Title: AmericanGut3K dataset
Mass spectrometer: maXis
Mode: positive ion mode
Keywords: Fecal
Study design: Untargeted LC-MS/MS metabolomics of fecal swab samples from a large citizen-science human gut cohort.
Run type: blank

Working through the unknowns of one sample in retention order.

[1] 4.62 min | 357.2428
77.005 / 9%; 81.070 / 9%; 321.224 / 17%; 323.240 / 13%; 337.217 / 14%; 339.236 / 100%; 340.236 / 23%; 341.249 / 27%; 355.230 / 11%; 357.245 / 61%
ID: Low-mass fragments fit 81.070 C6H9+.

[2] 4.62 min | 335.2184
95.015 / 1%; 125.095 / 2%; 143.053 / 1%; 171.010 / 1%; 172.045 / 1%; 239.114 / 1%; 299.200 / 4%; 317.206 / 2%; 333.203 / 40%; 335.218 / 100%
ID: Ion formula probably C18H32NaO4+. This scan alone may not settle the call.

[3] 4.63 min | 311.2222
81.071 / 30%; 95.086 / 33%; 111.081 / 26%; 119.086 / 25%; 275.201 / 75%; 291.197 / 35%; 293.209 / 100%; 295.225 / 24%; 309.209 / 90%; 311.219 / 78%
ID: Precursor loses 2 H2O to 275.201. Low-mass fragments fit 119.086 C9H11+, 111.081 C7H11O+, 95.086 C7H11+.

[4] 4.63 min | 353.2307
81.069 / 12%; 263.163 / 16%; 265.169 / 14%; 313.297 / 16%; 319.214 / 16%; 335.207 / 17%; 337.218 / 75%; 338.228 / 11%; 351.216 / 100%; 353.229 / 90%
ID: Ion formula probably C18H34NaO5+. Another ion of the same compound would help confirm this.

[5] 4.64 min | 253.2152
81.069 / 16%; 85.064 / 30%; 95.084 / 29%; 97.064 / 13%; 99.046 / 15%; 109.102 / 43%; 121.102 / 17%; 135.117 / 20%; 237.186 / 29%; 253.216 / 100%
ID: Ion formula probably C16H29O2+.

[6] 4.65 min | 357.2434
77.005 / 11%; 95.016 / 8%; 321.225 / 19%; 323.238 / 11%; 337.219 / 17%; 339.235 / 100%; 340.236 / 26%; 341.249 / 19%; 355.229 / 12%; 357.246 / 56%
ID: Formula candidates: C20H37O3S+ (score 0.11, explains 72%).

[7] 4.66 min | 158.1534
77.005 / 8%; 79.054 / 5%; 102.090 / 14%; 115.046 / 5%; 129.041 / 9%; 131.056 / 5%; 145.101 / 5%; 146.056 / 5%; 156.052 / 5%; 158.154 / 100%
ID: Ion formula probably C9H20NO+.

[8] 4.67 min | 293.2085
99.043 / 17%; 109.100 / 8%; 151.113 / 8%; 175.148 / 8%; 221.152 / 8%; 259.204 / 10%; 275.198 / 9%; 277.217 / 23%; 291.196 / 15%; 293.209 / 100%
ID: Precursor loses H2O to 275.198. Low-mass fragments fit 109.100 C8H13+.

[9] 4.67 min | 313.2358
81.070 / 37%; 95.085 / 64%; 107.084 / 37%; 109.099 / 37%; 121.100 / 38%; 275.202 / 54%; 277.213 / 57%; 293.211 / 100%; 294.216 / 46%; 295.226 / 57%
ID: Precursor loses 2 H2O to 277.213. Low-mass fragments fit 121.100 C9H13+, 95.085 C7H11+, 81.070 C6H9+.

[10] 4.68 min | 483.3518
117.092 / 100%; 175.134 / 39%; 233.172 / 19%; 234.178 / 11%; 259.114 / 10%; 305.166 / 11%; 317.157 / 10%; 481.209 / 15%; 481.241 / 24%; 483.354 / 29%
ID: [M+H]+ of C24H50O9, probably PPG (8), CC(O)COC(C)COC(C)COC(C)COC(C)COC(C)COC(C)COC(C)CO.

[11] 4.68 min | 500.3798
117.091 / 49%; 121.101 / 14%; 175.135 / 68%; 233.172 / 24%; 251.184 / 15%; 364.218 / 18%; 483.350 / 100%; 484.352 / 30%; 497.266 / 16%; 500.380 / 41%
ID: Fragment formulas: 483.350 C24H51O9+, 251.184 C12H27O5+, 117.091 C6H13O2+. Ion formula probably C24H54NO9+.

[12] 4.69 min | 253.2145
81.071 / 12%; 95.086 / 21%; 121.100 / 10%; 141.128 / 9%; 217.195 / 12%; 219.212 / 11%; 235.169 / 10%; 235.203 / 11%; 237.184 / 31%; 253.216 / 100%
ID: Ion formula probably C16H29O2+. This scan alone may not settle the call.

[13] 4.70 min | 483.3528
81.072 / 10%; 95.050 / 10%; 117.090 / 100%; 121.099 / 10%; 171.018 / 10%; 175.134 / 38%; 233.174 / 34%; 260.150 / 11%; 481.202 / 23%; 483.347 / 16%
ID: Assigned ions: 233.174 C12H25O4+, 117.090 C6H13O2+, 95.050 C6H7O+. [M+H]+ of C24H50O9, probably PPG (8), CC(O)COC(C)COC(C)COC(C)COC(C)COC(C)COC(C)COC(C)CO. Class: Organooxygen compounds.
Possible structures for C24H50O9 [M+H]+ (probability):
PPG (8), CC(O)COC(C)COC(C)COC(C)COC(C)COC(C)COC(C)COC(C)CO (0.83)
CC(O)COC(C)COC(C)COC(C)COCC(C)OCC(C)OCC(C)OCC(C)O (0.06)
not listed (0.11)

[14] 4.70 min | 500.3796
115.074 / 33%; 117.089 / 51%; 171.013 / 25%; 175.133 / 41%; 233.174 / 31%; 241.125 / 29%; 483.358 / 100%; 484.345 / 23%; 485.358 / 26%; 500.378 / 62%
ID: Ion formula probably C24H54NO9+. This scan alone may not settle the call.

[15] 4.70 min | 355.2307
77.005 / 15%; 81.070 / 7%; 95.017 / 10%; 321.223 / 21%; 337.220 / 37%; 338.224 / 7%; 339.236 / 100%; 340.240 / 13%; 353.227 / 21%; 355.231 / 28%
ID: Formula candidates: C20H35O3S+ (score 0.26, explains 66%). Precursor loses H2O to 337.220. Low-mass fragments fit 81.070 C6H9+.

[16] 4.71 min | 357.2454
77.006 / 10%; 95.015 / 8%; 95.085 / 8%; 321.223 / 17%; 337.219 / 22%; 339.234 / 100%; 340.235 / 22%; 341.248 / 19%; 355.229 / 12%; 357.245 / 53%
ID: Ion formula probably C20H37O3S+. This scan alone may not settle the call.

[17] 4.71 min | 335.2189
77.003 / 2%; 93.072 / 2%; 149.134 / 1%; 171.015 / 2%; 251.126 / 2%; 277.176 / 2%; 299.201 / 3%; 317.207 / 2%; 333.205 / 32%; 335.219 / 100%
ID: Fragment formulas: 317.207 C18H30NaO3+, 277.176 C15H26NaO3+, 251.126 C12H20NaO4+. Likely formula C18H32O4 ([M+Na]+, ion C18H32NaO4+).

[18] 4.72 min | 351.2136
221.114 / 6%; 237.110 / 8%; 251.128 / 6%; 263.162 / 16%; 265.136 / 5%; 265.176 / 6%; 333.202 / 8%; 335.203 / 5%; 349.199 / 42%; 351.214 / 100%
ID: Precursor loses H2O to 333.202.

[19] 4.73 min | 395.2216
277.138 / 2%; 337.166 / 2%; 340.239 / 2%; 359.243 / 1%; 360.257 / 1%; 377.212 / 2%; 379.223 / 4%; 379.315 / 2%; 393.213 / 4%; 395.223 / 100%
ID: Ion formula probably C25H31O4+.

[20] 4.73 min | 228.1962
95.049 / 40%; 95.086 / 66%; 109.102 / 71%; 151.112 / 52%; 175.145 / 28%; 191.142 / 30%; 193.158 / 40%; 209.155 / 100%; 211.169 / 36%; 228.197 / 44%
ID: Fragment formulas: 151.112 C10H15O+, 109.102 C8H13+, 95.086 C7H11+. Ion formula C13H26NO2+; adduct and structure open.

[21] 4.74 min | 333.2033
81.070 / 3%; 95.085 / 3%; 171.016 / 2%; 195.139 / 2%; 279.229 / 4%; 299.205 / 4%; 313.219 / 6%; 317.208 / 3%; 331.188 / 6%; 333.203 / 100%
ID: Main product ions: 195.139 C12H19O2+, 95.085 C7H11+, 81.070 C6H9+. Ion formula probably C18H30NaO4+.

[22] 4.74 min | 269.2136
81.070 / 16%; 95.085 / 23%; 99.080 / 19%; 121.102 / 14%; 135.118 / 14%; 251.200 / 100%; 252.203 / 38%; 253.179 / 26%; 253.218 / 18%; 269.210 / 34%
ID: Unknown.

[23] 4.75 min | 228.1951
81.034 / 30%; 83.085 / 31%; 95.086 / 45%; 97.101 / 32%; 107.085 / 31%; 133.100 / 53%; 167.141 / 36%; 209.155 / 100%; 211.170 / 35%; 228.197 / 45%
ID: Fragment formulas: 133.100 C10H13+, 95.086 C7H11+. Ion formula probably C13H26NO2+.

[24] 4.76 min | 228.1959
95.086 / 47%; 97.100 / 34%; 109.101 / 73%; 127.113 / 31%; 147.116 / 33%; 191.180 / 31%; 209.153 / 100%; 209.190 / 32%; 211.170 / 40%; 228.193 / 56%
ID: Fragments: 109.101 C8H13+, 95.086 C7H11+. Ion formula C13H26NO2+; adduct and structure open.

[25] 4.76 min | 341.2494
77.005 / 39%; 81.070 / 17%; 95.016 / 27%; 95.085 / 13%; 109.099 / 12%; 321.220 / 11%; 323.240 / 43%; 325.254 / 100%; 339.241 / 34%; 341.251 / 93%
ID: Ion formula probably C20H37O2S+. This scan alone may not settle the call.

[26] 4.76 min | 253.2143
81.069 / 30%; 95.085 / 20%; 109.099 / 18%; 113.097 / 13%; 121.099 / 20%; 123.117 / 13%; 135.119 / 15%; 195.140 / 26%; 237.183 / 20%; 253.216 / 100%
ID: Ion formula C16H29O2+; adduct and structure open. This scan alone may not settle the call.

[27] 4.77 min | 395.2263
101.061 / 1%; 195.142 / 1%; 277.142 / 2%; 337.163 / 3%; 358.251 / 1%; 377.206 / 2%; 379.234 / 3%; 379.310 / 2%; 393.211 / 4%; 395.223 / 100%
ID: Not annotated.

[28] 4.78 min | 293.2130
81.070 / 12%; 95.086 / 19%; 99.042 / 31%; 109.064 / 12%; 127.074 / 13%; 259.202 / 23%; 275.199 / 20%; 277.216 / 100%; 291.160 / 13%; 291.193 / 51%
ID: Low-mass fragments fit 95.086 C7H11+, 81.070 C6H9+.

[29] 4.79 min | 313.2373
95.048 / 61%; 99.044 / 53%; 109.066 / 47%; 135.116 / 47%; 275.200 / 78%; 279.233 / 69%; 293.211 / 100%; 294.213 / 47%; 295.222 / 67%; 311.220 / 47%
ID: Ion formula C18H33O4+; adduct and structure open. This scan alone may not settle the call.

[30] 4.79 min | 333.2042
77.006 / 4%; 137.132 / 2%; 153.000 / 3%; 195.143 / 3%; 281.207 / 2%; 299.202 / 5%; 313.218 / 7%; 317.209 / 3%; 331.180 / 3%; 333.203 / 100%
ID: Ion formula probably C20H29O4+. This scan alone may not settle the call.
